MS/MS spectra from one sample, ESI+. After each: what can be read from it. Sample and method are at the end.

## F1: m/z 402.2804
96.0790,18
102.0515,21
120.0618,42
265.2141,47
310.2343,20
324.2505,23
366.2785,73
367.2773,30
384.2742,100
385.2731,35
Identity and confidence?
Formula: undetermined. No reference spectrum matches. RT 16.4 min.

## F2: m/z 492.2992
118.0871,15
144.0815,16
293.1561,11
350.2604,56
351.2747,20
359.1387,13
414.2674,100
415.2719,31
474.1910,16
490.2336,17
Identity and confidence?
Precursor loses C2H8NO4P to 351.2747. By mass alone: 118.0871 C5H12NO2+. Formula: undetermined. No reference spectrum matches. RT 15.9 min.

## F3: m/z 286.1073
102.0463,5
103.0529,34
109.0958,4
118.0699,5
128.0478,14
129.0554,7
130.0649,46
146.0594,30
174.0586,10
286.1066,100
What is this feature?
Best ion formula, uncertain: C16H16NO4+. Confidence 0.54. RT 16.1 min.
Peaks: 286.1066 C16H16NO4+ precursor | 146.0594 C9H8NO+ loss of C7H8O3 | 130.0649 C9H8N+ loss of C7H8O4 | 129.0554 C6H9O3+ loss of C10H7NO | 128.0478 C9H6N+ loss of C7H10O4 | 103.0529 C8H7+ loss of C8H9NO4

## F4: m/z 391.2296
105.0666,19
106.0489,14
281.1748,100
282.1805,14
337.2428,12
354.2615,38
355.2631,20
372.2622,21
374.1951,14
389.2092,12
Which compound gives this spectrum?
By mass alone: 106.0489 C3H8NO3+. Formula: undetermined. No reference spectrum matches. RT 16.2 min.

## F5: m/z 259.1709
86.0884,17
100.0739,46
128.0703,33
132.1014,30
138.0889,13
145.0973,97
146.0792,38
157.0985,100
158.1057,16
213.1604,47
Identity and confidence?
Formula: undetermined. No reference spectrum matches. RT 15.1 min.

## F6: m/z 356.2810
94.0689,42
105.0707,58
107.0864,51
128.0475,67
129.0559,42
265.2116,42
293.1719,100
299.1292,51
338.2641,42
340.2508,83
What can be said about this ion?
Best ion formula, uncertain: C20H38NO4+. RT 14.9 min.

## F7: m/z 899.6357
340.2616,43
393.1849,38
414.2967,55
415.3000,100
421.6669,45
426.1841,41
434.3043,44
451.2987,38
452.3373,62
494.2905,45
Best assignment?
Ion formula C52H87N2O10+; adduct and structure open. A better scan would help confirm this. Confidence 0.98. RT 16.9 min.
Chance of each structure for C26H43NO5 [2M+H]+: glycodeoxycholic acid, CC(CCC(=O)NCC(=O)O)C1CCC2C3CCC4CC(O)CCC4(C)C3CC(O)C12C (15%) | Glycoursodeoxycholic acid, CC(CCC(=O)NCC(=O)O)C1CCC2C3C(O)CC4CC(O)CCC4(C)C3CCC12C (8%) | Glycohyodeoxycholic acid, CC(CCC(=O)NCC(=O)O)C1CCC2C3CC(O)C4CC(O)CCC4(C)C3CCC12C (6%) | CC(CCC(=O)NCOC=O)C1CCC2C3C(O)CC4CC(O)CCC4(C)C3CCC12C (4%) | something else (67%)
Peaks: 452.3373 C26H46NO5+ | 414.2967 C26H40NO3+ | 340.2616 C23H34NO+

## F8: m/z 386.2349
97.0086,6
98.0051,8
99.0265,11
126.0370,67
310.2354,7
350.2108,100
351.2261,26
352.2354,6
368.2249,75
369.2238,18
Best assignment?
Precursor loses H2O to 368.2249, 2 H2O to 350.2108. Formula candidates: C20H36NO4S+ (score 0.50, explains 66%). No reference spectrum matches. RT 16.4 min.

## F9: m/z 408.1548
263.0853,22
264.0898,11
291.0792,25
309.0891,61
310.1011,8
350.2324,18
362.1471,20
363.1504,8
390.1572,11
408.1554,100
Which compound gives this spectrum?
Precursor loses CH2O2 to 362.1471. Formula candidates: C20H21F3N3O3+ (score 0.09, explains 69%). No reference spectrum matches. RT 15.9 min.

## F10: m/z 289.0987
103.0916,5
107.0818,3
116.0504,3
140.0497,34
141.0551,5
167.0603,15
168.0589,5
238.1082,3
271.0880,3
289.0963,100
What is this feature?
Formula candidates: C15H14FN2O3+ (score 0.76, explains 81%). The first would be C15H13FN2O3 as [M+H]+. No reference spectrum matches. RT 16.6 min.

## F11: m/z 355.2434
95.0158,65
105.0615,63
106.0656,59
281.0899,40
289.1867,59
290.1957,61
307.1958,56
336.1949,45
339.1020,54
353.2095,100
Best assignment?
Formula: undetermined. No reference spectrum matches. RT 14.6 min.

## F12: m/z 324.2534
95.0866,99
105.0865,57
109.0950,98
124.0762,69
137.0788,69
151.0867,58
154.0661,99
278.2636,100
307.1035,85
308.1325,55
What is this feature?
By mass alone: 95.0866 C7H11+. Formula: undetermined. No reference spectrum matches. RT 14.2 min.

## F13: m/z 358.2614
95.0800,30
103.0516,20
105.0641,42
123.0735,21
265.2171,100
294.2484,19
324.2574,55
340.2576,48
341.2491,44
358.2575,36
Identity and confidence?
By mass alone: 105.0641 C3H9N2O2+. Formula: undetermined. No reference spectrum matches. RT 14.8 min.

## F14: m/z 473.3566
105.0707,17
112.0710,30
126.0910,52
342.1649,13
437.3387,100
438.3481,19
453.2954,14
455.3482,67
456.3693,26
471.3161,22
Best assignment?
Formula candidates: C25H49N2O6+ (score 0.37, explains 56%). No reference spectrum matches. RT 14.7 min.

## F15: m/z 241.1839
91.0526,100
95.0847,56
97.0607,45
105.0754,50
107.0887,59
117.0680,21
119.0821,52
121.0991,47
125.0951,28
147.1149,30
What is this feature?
Formula: undetermined. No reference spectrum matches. RT 16.6 min.

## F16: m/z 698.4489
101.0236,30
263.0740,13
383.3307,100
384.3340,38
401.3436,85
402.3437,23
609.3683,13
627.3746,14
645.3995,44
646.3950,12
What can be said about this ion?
Best ion formula, uncertain: C37H64NO11+. Confidence 0.60. RT 16.4 min.
Peaks: 646.3950 C36H56NO9+ loss of CH8O2 | 645.3995 C37H57O9+ loss of 2 H2O + NH3 | 627.3746 C33H55O11+ loss of C4H9N | 401.3436 C27H45O2+ | 383.3307 C27H43O+ | 263.0740 C10H15O8+ | 101.0236 C4H5O3+

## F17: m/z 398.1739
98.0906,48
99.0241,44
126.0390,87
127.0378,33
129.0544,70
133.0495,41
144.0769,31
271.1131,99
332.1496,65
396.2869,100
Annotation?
Formula: undetermined. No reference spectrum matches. RT 15.3 min.

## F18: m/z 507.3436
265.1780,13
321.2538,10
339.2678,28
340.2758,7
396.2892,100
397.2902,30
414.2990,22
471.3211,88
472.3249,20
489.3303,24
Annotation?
Likely formula C28H46N2O6 ([M+H]+, ion C28H47N2O6+). Class: Steroids and steroid derivatives. Confidence 0.85. RT 16.3 min.
Peaks: 489.3303 C28H45N2O5+ loss of H2O | 471.3211 C28H43N2O4+ loss of 2 H2O | 414.2990 C26H40NO3+ loss of C2H7NO3 | 396.2892 C26H38NO2+ loss of C2H9NO4 | 339.2678 C24H35O+ loss of C4H12N2O5 | 321.2538 C19H33N2O2+ loss of C9H14O4 | 265.1780 C16H25O3+

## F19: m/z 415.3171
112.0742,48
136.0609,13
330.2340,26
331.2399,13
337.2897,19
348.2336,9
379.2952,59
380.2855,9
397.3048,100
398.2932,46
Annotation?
Precursor loses H2O to 397.3048, 2 H2O to 379.2952. Formula: undetermined. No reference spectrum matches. RT 15.9 min.

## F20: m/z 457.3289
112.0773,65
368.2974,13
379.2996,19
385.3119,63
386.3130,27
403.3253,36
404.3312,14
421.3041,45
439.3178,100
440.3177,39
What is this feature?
Precursor loses H2O to 439.3178, 2 H2O to 421.3041. Formula: undetermined. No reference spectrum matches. RT 15.6 min.

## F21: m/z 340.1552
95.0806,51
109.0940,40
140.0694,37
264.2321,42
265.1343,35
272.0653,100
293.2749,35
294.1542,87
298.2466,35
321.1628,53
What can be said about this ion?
Formula: undetermined. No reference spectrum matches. RT 15.5 min.

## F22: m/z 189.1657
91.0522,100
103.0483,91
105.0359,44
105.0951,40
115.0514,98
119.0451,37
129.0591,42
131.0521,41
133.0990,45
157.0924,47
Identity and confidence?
Formula: undetermined. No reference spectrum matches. RT 15.7 min.

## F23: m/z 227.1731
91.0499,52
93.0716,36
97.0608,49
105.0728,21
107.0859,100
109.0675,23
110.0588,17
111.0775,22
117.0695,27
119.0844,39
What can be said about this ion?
By mass alone: 107.0859 C8H11+. Formula: undetermined. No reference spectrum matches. RT 14.4 min.

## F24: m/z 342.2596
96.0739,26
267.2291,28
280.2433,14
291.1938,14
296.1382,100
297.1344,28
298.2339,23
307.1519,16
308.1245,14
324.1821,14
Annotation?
Formula: undetermined. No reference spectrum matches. RT 15.2 min.

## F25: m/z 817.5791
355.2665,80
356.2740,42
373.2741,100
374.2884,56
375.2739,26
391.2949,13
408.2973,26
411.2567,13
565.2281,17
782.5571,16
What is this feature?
Best ion formula, uncertain: C48H81O10+. Confidence 0.58. RT 14.6 min.
Peaks: 411.2567 C19H39O9+ | 391.2949 C28H39O+ | 375.2739 C20H39O6+ | 373.2741 C24H37O3+

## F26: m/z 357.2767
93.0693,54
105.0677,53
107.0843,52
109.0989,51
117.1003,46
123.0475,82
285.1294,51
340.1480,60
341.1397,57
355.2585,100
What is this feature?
By mass alone: 117.1003 C5H13N2O+. Formula: undetermined. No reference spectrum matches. RT 16.0 min.

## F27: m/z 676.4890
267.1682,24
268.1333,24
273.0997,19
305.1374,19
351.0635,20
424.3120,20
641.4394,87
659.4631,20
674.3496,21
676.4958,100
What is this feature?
Precursor loses NH3 to 659.4631. Formula candidates: C36H71NO8P+ (score 0.27, explains 86%). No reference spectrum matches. RT 15.0 min.

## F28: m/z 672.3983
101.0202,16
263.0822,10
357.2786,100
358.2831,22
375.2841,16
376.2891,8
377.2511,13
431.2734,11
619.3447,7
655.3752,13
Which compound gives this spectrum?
Formula candidates: C40H54N3O6+ (score 0.10, explains 100%). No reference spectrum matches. RT 16.7 min.

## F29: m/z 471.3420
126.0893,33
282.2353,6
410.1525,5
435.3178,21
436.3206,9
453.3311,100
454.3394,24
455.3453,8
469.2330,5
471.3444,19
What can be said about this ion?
Best ion formula, uncertain: C30H47O4+. The call may need more than this one scan. Confidence 0.54. RT 16.0 min.
Peaks: 471.3444 C30H47O4+ precursor | 453.3311 C30H45O3+ loss of H2O

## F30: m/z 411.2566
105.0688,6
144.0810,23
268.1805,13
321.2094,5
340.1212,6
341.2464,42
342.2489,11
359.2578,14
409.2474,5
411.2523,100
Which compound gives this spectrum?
Formula: undetermined. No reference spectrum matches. RT 14.8 min.

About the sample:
Organism: Bacillus
Mass spectrometer: micrOTOF-Q II
Study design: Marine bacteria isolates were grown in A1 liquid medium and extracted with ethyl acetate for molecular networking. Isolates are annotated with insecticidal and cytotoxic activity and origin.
Run details: material: bacterial culture extract; extract: ethyl acetate; method: C18 reverse phase, ESI positive, micrOTOF-Q II; insecticidal activity class: C; setting: marine, Antarctica; medium: A1 liquid medium
Data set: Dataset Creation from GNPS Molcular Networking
Keywords: Marine, Bacteria
